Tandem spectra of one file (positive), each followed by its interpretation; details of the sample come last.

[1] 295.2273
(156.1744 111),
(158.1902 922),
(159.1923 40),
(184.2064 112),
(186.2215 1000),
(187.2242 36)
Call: Best ion formula, uncertain: C18H31O3+. This scan alone may not settle the call. Much of the strong signal is not assigned to this ion. Elutes at 438 s.

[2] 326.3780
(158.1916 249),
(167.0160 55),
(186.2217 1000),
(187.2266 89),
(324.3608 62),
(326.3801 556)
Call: Candidate ion formulas, none certain: C22H48N+ 0.75. Elutes at 460 s.

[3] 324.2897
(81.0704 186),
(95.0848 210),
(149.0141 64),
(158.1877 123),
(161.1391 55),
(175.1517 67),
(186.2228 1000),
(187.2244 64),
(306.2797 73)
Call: Ion formula C20H38NO2+; adduct and structure open. This scan alone may not settle the call. Elutes at 461 s.

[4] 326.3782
(158.1936 30),
(167.0249 18),
(186.2207 161) <C12H28N+>,
(201.9917 21),
(326.3785 1000) <C22H48N+ precursor>
Call: [M]+ of C22H48N; a weak lead is Didecyl-dimethylammonium, CCCCCCCCCC[N+](C)(C)CCCCCCCCCC or something close to it. Likely class: Organonitrogen compounds. Elutes at 468 s.
Candidates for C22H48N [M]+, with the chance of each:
- Didecyl-dimethylammonium, CCCCCCCCCC[N+](C)(C)CCCCCCCCCC, p=68%
- something else, p=32%

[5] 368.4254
(144.1750 42) <C9H22N+>,
(156.1758 118),
(254.2841 38) <C17H36N+>,
(256.2989 118) <C17H38N+>,
(368.4265 1000) <C25H54N+ precursor>
Call: [M]+ of C25H54N, probably methyltrioctylammonium, CCCCCCCC[N+](C)(CCCCCCCC)CCCCCCCC. Likely class: Organonitrogen compounds. Elutes at 502 s.
Candidates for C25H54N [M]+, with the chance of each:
- methyltrioctylammonium, CCCCCCCC[N+](C)(CCCCCCCC)CCCCCCCC, p=72%
- something else, p=28%

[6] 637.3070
(147.1184 40),
(239.0473 49) <C11H12O4P+>,
(337.0243 217),
(393.0872 259) <C15H23O8P2+>,
(394.0905 61),
(469.1236 37),
(525.1810 281) <C25H35O8P2+>,
(526.1832 53),
(581.2436 1000) <C29H43O8P2+>,
(582.2452 271),
(583.2500 77),
(637.3061 344) <C33H51O8P2+ precursor>
Call: Best ion formula, uncertain: C33H51O8P2+. Elutes at 527 s.
Candidates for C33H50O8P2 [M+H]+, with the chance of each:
- CC(C)(C)c1ccc(OP2(=O)OCC3(CO2)COP(=O)(Oc2ccc(C(C)(C)C)cc2C(C)(C)C)OC3)c(C(C)(C)C)c1, p=47%
- something else, p=53%

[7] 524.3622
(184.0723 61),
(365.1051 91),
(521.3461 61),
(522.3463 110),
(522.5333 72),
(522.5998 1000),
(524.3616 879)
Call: Best ion formula, uncertain: C26H53NO7P+. What was isolated is the M+2 isotope of that ion. Elutes at 574 s.

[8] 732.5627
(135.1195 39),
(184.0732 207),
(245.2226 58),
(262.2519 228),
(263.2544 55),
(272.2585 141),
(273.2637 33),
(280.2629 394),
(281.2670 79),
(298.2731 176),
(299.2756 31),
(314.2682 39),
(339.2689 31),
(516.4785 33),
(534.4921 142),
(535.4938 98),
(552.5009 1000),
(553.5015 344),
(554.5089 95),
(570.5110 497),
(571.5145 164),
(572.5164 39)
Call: Ion formula C40H78NO10+; adduct and structure open. Elutes at 577 s.

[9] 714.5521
(233.2290 36),
(245.2257 34),
(250.2522 71) <C17H32N+>,
(262.2525 1000) <C18H32N+>,
(263.2558 225),
(264.2633 31),
(272.2571 55) <C16H34NO2+>,
(280.2647 140),
(504.4788 48) <C33H62NO2+>,
(505.4801 44),
(516.4811 238),
(517.4801 78) <C31H65O5+>,
(518.4888 72),
(534.4863 149) <C34H64NO3+>,
(535.4938 69),
(538.4880 35),
(696.5403 52) <C40H74NO8+>,
(697.5441 31),
(712.4653 36)
Call: Tentatively the lipid HexCer 34:2;O3 (C40H75NO9, [M+H]+). Elutes at 597 s.

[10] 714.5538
(245.2279 45),
(250.2528 80) <C17H32N+>,
(262.2531 1000) <C18H32N+>,
(263.2554 224),
(272.2569 102) <C16H34NO2+>,
(280.2629 104) <C18H34NO+>,
(281.2701 38),
(504.4734 54),
(516.4770 187) <C34H62NO2+>,
(517.4795 80),
(518.4851 57),
(534.4882 132) <C34H64NO3+>,
(535.4886 73) <C38H63O+>,
(696.5385 73) <C40H74NO8+>,
(697.5469 37)
Call: Tentatively the lipid HexCer 34:2;O3 (C40H75NO9, [M+H]+). Elutes at 600 s.

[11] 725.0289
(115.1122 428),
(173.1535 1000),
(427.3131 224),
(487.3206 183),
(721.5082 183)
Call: Fragments with one fitting formula: 173.1535 C10H21O2+, 115.1122 C7H15O+. Elutes at 660 s.

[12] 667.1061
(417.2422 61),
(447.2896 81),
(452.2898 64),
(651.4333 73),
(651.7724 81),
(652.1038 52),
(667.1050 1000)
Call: Reads as inorganic or metal-containing ion. This scan alone may not settle the call. Elutes at 698 s.

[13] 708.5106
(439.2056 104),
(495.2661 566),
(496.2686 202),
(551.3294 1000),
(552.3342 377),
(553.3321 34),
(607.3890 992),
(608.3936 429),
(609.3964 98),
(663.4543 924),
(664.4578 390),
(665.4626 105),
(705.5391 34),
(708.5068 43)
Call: Candidate ion formulas, none certain: C44H71NO4P+ 0.08. Elutes at 707 s.

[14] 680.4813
(495.2697 494),
(496.2604 346) <C29H39NO4P+>,
(551.3278 810) <C34H48O4P+>,
(552.3307 361),
(607.3893 1000) <C38H56O4P+>,
(608.3930 280),
(663.4521 524) <C42H64O4P+>,
(664.4610 261) <C42H65O4P+•>,
(677.4456 166)
Call: Best ion formula, uncertain: C42H67NO4P+. Elutes at 710 s.

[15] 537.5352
(281.2957 155) <C18H37N2+>,
(282.2796 1000) <C18H36NO+>,
(283.2828 204),
(299.3066 293) <C18H39N2O+>,
(300.3077 51),
(537.5346 48) <C34H69N2O2+ precursor>
Call: [M+H]+ of C34H68N2O2; a weak lead is N-[2-(hexadecanoylamino)ethyl]hexadecanamide, CCCCCCCCCCCCCCCC(=O)NCCNC(=O)CCCCCCCCCCCCCCC or something close to it. Elutes at 717 s.
Candidates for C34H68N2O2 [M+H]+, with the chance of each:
- N-[2-(hexadecanoylamino)ethyl]hexadecanamide, CCCCCCCCCCCCCCCC(=O)NCCNC(=O)CCCCCCCCCCCCCCC, p=68%
- something else, p=32%

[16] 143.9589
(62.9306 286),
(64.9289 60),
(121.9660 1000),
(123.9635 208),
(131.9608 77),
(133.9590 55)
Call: Reads as inorganic or metal-containing ion. Elutes at 758 s.

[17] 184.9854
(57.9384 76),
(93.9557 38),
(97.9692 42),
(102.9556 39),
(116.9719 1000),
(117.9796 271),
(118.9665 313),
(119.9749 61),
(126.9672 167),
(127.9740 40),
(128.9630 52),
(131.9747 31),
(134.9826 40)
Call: Reads as inorganic or metal-containing ion. Elutes at 794 s.

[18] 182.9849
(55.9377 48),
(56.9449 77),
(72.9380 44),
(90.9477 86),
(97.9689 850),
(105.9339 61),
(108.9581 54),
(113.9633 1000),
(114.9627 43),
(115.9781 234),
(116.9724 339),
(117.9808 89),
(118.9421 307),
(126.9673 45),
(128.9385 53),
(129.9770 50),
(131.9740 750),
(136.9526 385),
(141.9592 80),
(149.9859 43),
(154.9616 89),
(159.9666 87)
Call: Reads as inorganic or metal-containing ion. Elutes at 802 s.

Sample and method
Source given for the study: food metagenome
Mass spectrometer: maXis
Method: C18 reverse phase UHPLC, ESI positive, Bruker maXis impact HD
Extract: ethanol-water (19:1)
Material: Vegetables_pickled
Setting: solid material, frozen
Food category: food_source_plant
Study: GFOP - Food - Beverage - Data set 1
Keywords: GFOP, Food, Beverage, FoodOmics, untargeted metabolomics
